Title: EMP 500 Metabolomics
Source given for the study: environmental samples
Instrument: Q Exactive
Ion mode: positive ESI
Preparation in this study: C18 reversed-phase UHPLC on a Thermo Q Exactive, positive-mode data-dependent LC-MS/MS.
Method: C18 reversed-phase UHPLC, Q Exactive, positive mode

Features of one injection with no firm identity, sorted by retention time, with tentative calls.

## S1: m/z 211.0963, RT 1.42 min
strong (>30%): 80.9482 109.0650 [C7H9O+] 123.0802 [C8H11O+ (loss of C3H4O3)] 151.0391 [C8H7O3+ (loss of C3H8O)] 151.0756 [C9H11O2+ (loss of C2H4O2)] 193.1340 211.0947 [C11H15O4+ (precursor)]
medium (5-30%): 56.9654 69.0339 [C4H5O+] 76.0424 84.9598 87.0442 [C4H7O2+] 91.0541 [C7H7+] 95.0492 [C6H7O+] 105.0699 [C8H9+] 111.0806 [C7H11O+] 113.9640 125.0605 [C7H9O2+ (loss of C4H6O2)] 137.0597 [C8H9O2+ (loss of C3H6O2)] 147.0808 [C10H11O+ (loss of CH2O2 + H2O)] 150.8304 165.0908 [C10H13O2+ (loss of CH2O2)] 168.0769 188.9237 193.0866 [C11H13O3+ (loss of H2O)]
Annotation?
Composition C11H15O4+; not identified further.
Candidates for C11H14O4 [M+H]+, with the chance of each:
0.11 COc1cc(=O)oc(C)c1C=CC(C)O
0.03 5-butanoyl-4-methoxy-6-methylpyran-2-one, CCCC(=O)c1c(OC)cc(=O)oc1C
0.86 none of these

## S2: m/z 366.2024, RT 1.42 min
strong (>30%): 72.0812 [C4H10N+] 86.0966 [C5H12N+] 120.0809 [C8H10N+] 136.0757 [C8H10NO+] 219.1497 [C13H19N2O+]
medium (5-30%): 90.9768 159.1132 [C7H15N2O2+] 249.1595 [C14H21N2O2+] 348.1449
Which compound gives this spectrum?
C18H28N3O5+; most likely C18H27N3O5 as [M+H]+. No structure assigned. Likely class: Polypeptides.
Candidates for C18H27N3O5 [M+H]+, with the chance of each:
0.30 Val-Phe-Thr, CC(C)C(N)C(=O)NC(Cc1ccccc1)C(=O)NC(C(=O)O)C(C)O
0.03 Phe-Val-Thr, CC(C)C(NC(=O)C(N)Cc1ccccc1)C(=O)NC(C(=O)O)C(C)O
0.67 none of these

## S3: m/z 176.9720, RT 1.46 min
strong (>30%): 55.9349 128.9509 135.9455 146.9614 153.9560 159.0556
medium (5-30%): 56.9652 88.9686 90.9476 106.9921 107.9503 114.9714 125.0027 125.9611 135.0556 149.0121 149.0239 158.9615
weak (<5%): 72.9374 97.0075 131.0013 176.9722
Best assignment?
Likely inorganic or metal-containing ion.

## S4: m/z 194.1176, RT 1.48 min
strong (>30%): 135.0441 [C8H7O2+ (loss of C3H9N)] 194.1177 [C11H16NO2+ (precursor)]
medium (5-30%): 58.0656 [C3H8N+]
weak (<5%): 89.0599 107.0490 [C7H7O+ (loss of C4H9NO)] 136.0475 141.9706 170.9730
Annotation?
C11H16NO2+; most likely C11H16NO2 as [M]+. No structure assigned.
Candidates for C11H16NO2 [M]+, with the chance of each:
0.57 (4-carboxyphenyl)methyl-trimethylazanium, C[N+](C)(C)Cc1ccc(C(=O)O)cc1
0.06 (3-carboxyphenyl)methyl-trimethylazanium, C[N+](C)(C)Cc1cccc(C(=O)O)c1
0.37 none of these

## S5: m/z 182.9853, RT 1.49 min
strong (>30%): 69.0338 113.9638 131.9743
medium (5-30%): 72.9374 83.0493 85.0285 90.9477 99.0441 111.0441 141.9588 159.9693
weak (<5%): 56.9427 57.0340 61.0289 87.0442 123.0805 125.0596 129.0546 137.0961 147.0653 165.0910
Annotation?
Likely inorganic or metal-containing ion.

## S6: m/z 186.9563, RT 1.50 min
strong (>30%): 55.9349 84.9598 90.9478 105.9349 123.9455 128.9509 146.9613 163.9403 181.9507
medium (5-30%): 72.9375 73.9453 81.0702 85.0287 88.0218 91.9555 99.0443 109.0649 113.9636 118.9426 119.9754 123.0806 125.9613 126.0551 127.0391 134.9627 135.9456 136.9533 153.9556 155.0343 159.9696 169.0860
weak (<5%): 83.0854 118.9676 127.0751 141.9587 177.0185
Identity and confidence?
Likely inorganic or metal-containing ion.

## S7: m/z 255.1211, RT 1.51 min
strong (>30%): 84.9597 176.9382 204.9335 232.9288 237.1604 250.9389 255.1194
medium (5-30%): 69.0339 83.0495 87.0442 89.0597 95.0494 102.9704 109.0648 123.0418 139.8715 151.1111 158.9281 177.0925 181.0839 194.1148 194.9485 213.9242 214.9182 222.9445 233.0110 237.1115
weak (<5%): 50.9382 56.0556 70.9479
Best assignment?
Likely inorganic or metal-containing ion.

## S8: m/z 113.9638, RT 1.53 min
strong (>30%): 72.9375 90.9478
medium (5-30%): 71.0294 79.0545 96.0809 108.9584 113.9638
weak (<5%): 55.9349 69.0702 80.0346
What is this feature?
Likely iron adduct ion: FeC2H4NO+.

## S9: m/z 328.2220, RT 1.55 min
strong (>30%): 72.0811 [C4H10N+] 86.0965 [C5H12N+] 116.0707 [C5H10NO2+] 185.1649 [C10H21N2O+]
medium (5-30%): 70.0654 [C4H8N+] 89.0598 133.0861 213.1602 [C11H21N2O2+] 283.1745
weak (<5%): 73.0288
Best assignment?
Tentatively Leu-Val-Pro, CC(C)CC(N)C(=O)NC(C(=O)N1CCCC1C(=O)O)C(C)C or a related isomer (C16H29N3O4, [M+H]+). Likely class: Carboxylic acids and derivatives.
Candidates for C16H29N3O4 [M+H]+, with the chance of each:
0.10 Ile-Val-Pro, CCC(C)C(N)C(=O)NC(C(=O)N1CCCC1C(=O)O)C(C)C
0.08 Val-Ile-Pro, CCC(C)C(NC(=O)C(N)C(C)C)C(=O)N1CCCC1C(=O)O
0.06 Leu-Val-Pro, CC(C)CC(N)C(=O)NC(C(=O)N1CCCC1C(=O)O)C(C)C
0.04 Val-Leu-Pro, CC(C)CC(NC(=O)C(N)C(C)C)C(=O)N1CCCC1C(=O)O
0.72 none of these

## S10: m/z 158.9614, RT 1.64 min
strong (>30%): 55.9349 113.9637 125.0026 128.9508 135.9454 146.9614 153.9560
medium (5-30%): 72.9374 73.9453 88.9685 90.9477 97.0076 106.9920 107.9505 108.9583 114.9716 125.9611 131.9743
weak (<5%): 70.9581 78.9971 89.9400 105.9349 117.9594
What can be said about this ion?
Likely inorganic or metal-containing ion.

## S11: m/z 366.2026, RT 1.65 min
strong (>30%): 86.0966 [C5H12N+] 120.0808 [C8H10N+] 157.1337 [C8H17N2O+]
medium (5-30%): 136.0759 [C8H10NO+] 165.0547 [C9H9O3+] 182.0813 [C9H12NO3+] 185.1286 [C9H17N2O2+] 233.1643 [C14H21N2O+]
Annotation?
Tentatively Ala-Ile-Tyr, CCC(C)C(NC(=O)C(C)N)C(=O)NC(Cc1ccc(O)cc1)C(=O)O or a related isomer (C18H27N3O5, [M+H]+).
Candidates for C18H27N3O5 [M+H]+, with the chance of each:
0.17 Ile-Ala-Tyr, CCC(C)C(N)C(=O)NC(C)C(=O)NC(Cc1ccc(O)cc1)C(=O)O
0.10 Ala-Ile-Tyr, CCC(C)C(NC(=O)C(C)N)C(=O)NC(Cc1ccc(O)cc1)C(=O)O
0.06 Leu-Ala-Tyr, CC(C)CC(N)C(=O)NC(C)C(=O)NC(Cc1ccc(O)cc1)C(=O)O
0.67 none of these

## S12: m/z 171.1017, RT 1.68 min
strong (>30%): 55.0547 [C4H7+] 83.0857 [C6H11+ (loss of C3H4O3)] 148.9772
medium (5-30%): 72.0447 72.0810 88.9527 89.0710 89.9399 97.0648 [C6H9O+ (loss of C3H6O2)] 107.0856 [C8H11+ (loss of CH2O2 + H2O)] 107.9504 111.0805 [C7H11O+ (loss of C2H4O2)] 125.0961 [C8H13O+ (loss of CH2O2)] 125.9610 130.9665
weak (<5%): 56.9654 58.0657 81.0701 83.0493 84.0892 84.9599 93.0700 100.1122 106.9635 109.1015 111.0443 [C6H7O2+ (loss of C3H8O)] 143.1182 153.0910 [C9H13O2+ (loss of H2O)] 171.1028 [C9H15O3+ (precursor)]
Identity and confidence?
C9H15O3+; most likely C9H14O3 as [M+H]+. No structure assigned. This scan alone may not settle the call.

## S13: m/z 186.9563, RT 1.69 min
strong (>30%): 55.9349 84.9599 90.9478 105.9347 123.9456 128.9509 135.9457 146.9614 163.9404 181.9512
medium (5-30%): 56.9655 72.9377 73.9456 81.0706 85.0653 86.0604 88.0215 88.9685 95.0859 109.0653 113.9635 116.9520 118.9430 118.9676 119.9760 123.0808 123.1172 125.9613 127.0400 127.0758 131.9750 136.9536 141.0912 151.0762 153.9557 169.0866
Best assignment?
Likely inorganic or metal-containing ion.

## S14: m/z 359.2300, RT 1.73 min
strong (>30%): 72.0811 [C4H10N+] 86.0965 [C5H12N+]
medium (5-30%): 70.0655 [C4H8N+] 117.1022 [C5H13N2O+] 143.1185 [C7H15N2O+] 189.1239 [C8H17N2O3+] 211.1082 [C10H15N2O3+] 228.1348 [C10H18N3O3+] 229.1179 [C10H17N2O4+] 242.1507 [C11H20N3O3+] 243.1346 [C11H19N2O4+] 260.1614 [C11H22N3O4+ (loss of C5H9NO)]
weak (<5%): 132.1021 194.0799
What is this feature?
Tentatively Leu-Gln-Val, CC(C)CC(N)C(=O)NC(CCC(N)=O)C(=O)NC(C(=O)O)C(C)C or a related isomer (C16H30N4O5, [M+H]+).
Candidates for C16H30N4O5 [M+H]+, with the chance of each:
0.07 Leu-Gln-Val, CC(C)CC(N)C(=O)NC(CCC(N)=O)C(=O)NC(C(=O)O)C(C)C
0.05 Val-Gln-Ile, CCC(C)C(NC(=O)C(CCC(N)=O)NC(=O)C(N)C(C)C)C(=O)O
0.04 Val-Gln-Leu, CC(C)CC(NC(=O)C(CCC(N)=O)NC(=O)C(N)C(C)C)C(=O)O
0.84 none of these

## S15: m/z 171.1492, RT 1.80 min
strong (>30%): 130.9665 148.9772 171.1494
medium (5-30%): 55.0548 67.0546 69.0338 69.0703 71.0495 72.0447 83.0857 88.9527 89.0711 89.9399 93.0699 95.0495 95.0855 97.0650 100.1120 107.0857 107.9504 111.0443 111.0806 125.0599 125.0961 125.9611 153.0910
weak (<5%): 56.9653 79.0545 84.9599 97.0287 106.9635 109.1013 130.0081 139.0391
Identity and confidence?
Best ion formula, uncertain: C9H19N2O+. Much of the strong signal is not assigned to this ion.

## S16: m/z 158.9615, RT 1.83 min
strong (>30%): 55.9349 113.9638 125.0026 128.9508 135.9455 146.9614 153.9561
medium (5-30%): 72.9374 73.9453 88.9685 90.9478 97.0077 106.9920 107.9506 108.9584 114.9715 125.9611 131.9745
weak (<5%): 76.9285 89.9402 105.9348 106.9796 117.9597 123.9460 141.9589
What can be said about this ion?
Likely inorganic or metal-containing ion.
